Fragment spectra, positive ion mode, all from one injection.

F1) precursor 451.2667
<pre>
moz: 57.070, h: 83, annotation: C4H9+
moz: 69.070, h: 48, annotation: C5H9+
moz: 71.086, h: 97, annotation: C5H11+
moz: 81.070, h: 66, annotation: C6H9+
moz: 85.101, h: 64, annotation: C6H13+
moz: 89.060, h: 129, annotation: C4H9O2+
moz: 95.085, h: 93, annotation: C7H11+
moz: 97.065, h: 47, annotation: C6H9O+
moz: 107.085, h: 46, annotation: C8H11+
moz: 109.101, h: 64, annotation: C8H13+
moz: 121.101, h: 45, annotation: C9H13+
moz: 125.060, h: 41, annotation: C7H9O2+
moz: 133.086, h: 104, annotation: C6H13O3+
moz: 191.179, h: 58, annotation: C14H23+
moz: 239.149, h: 67, annotation: C10H23O6+
moz: 370.301, h: 44
moz: 435.369, h: 67
moz: 451.265, h: 999, annotation: C23H40NaO7+ precursor
</pre>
Best ion formula, uncertain: C23H40NaO7+. This ion alone may not settle the call. Elutes at 7.6 min.

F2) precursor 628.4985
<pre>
moz: 57.070, h: 598, annotation: C4H9+
moz: 67.054, h: 176, annotation: C5H7+
moz: 69.070, h: 154, annotation: C5H9+
moz: 71.086, h: 591, annotation: C5H11+
moz: 81.070, h: 243, annotation: C6H9+
moz: 83.085, h: 163, annotation: C6H11+
moz: 85.101, h: 374, annotation: C6H13+
moz: 89.060, h: 999, annotation: C4H9O2+
moz: 91.054, h: 163, annotation: C7H7+
moz: 93.070, h: 147, annotation: C7H9+
moz: 95.085, h: 331, annotation: C7H11+
moz: 97.101, h: 140, annotation: C7H13+
moz: 107.086, h: 126, annotation: C8H11+
moz: 109.101, h: 155, annotation: C8H13+
moz: 133.086, h: 676, annotation: C6H13O3+
moz: 177.112, h: 229, annotation: C8H17O4+
moz: 341.304, h: 272, annotation: C21H41O3+
moz: 611.476, h: 130
</pre>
C32H70NO10+; most likely C32H66O10 as [M+NH4]+. No structure assigned. Class: Organooxygen compounds. Elutes at 7.6 min.
Possible structures for C32H66O10 [M+NH4]+ (probability): CCCCCCCCCCCCCCOCCOCCOCCOCCOCCOCCOCCOCCOCCO, p=50%; not listed, p=50%

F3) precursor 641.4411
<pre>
moz: 57.070, h: 293, annotation: C4H9+
moz: 71.086, h: 321, annotation: C5H11+
moz: 81.070, h: 385, annotation: C6H9+
moz: 83.085, h: 321, annotation: C6H11+
moz: 89.060, h: 589
moz: 95.085, h: 461, annotation: C7H11+
moz: 97.101, h: 291, annotation: C7H13+
moz: 107.085, h: 383, annotation: C8H11+
moz: 109.101, h: 473, annotation: C8H13+
moz: 125.096, h: 353
moz: 133.086, h: 388
moz: 137.132, h: 302, annotation: C10H17+
moz: 197.132, h: 250, annotation: C15H17+
moz: 255.232, h: 938, annotation: C16H31O2+
moz: 417.315, h: 428, annotation: C30H41O+
moz: 435.325, h: 999, annotation: C30H43O2+
moz: 453.337, h: 462, annotation: C30H45O3+
moz: 641.446, h: 465, annotation: C39H61O7+ precursor
</pre>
Best ion formula, uncertain: C39H61O7+. A better scan would help confirm this. Elutes at 7.6 min.

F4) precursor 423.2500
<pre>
moz: 152.995, h: 127, annotation: C3H6O5P+
moz: 162.979, h: 173, annotation: C4H4O5P+
moz: 180.989, h: 999, annotation: C4H6O6P+
moz: 199.000, h: 52, annotation: C4H8O7P+
moz: 222.016, h: 55
moz: 237.052, h: 165, annotation: C8H14O6P+
moz: 293.115, h: 54, annotation: C12H22O6P+
moz: 311.125, h: 57, annotation: C12H24O7P+
moz: 367.188, h: 33
</pre>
[M+H]+ of C20H39O7P, probably dibutyl 2-dibutoxyphosphorylbutanedioate, CCCCOC(=O)CC(C(=O)OCCCC)P(=O)(OCCCC)OCCCC. Elutes at 7.4 min.
Possible structures for C20H39O7P [M+H]+ (probability): dibutyl 2-dibutoxyphosphorylbutanedioate, CCCCOC(=O)CC(C(=O)OCCCC)P(=O)(OCCCC)OCCCC, p=75%; not listed, p=25%

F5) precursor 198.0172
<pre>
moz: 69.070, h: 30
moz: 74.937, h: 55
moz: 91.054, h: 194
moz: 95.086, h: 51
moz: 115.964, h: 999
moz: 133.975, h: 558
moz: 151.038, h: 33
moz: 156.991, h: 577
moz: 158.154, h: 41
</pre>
Unknown. Elutes at 7.6 min.

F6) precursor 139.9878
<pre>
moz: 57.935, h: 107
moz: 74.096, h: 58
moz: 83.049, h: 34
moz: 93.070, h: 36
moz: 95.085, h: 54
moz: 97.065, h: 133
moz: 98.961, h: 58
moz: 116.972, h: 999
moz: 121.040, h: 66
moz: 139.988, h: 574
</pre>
Likely inorganic or metal-containing ion. A better scan would help confirm this. Elutes at 7.5 min.

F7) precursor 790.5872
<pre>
moz: 57.070, h: 191, annotation: C4H9+
moz: 71.086, h: 202, annotation: C5H11+
moz: 73.065, h: 61, annotation: C4H9O+
moz: 85.101, h: 143, annotation: C6H13+
moz: 87.044, h: 159, annotation: C4H7O2+
moz: 89.060, h: 999, annotation: C4H9O2+
moz: 117.091, h: 70, annotation: C6H13O2+
moz: 130.086, h: 68
moz: 131.070, h: 45, annotation: C6H11O3+
moz: 133.086, h: 618, annotation: C6H13O3+
moz: 175.097, h: 36
moz: 177.112, h: 230, annotation: C8H17O4+
moz: 183.211, h: 41, annotation: C13H27+
moz: 184.073, h: 40
moz: 221.138, h: 49, annotation: C10H21O5+
moz: 591.358, h: 61, annotation: C26H55O14+
</pre>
C39H84NO14+; most likely C39H80O14 as [M+NH4]+. No structure assigned. Class: Organooxygen compounds. Elutes at 7.4 min.
Possible structures for C39H80O14 [M+NH4]+ (probability): CCCCCCCCCCCCCOCCOCCOCCOCCOCCOCCOCCOCCOCCOCCOCCOCCOCCO, p=26%; CC(C)CCCCCCCCCCOCCOCCOCCOCCOCCOCCOCCOCCOCCOCCOCCOCCOCCO, p=5%; not listed, p=69%

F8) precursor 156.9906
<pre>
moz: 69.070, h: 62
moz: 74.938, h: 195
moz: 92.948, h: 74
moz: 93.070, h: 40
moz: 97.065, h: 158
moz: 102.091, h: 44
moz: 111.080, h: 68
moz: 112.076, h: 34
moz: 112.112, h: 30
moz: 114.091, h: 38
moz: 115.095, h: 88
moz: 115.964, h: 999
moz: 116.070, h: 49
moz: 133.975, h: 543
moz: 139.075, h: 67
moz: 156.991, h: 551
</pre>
Likely inorganic or metal-containing ion. A better scan would help confirm this. Elutes at 7.5 min.

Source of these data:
Source given for the study: built environment
Instrument: Q Exactive
This injection: surface location: building_door_handle; method: C18 positive ESI Q Exactive Plus; material: metal surface swab; setting: office building; extract: 50% ethanol
Data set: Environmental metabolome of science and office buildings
Keywords: built environment
